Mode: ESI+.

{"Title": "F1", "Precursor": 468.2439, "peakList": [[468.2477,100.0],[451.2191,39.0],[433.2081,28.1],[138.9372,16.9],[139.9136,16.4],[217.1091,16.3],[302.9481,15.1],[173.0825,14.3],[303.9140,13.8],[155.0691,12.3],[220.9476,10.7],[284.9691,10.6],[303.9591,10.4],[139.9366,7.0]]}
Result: Losses from the precursor: NH3 to 451.2191, H2O + NH3 to 433.2081. RT 21 s.

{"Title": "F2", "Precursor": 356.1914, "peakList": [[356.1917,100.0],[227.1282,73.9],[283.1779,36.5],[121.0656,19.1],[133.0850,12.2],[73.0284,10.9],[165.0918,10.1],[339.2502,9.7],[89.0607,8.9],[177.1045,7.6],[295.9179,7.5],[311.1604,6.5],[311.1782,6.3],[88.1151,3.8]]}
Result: Small ions: 165.0918 C10H13O2+, 121.0656 C8H9O+, 89.0607 C4H9O2+, 73.0284 C3H5O2+. RT 9 s.

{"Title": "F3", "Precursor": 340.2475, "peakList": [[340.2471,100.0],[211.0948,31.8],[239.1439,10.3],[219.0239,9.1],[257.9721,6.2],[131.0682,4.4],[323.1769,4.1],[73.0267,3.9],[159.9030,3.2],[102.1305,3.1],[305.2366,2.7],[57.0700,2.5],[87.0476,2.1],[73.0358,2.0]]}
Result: Best ion formula, uncertain: C19H34NO4+. RT 8 s.

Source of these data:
Organism or sample type: Homo sapiens
Study design: Study of how chronic exercise training and an acute exercise session affect metabolic risk factors and adipose tissue in overweight adults. Adipose tissue was sampled before and one hour after a 1 h exercise session. Pooled plasma, lipid standards and experiment pools serve as controls.
Method: QTOF positive mode
Material: subcutaneous adipose tissue
Treatment: before acute exercise
Study: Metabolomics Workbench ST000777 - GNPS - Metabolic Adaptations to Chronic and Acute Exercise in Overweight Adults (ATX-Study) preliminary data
Keywords: Metabolomics Workbench, ST000777, MS analysis
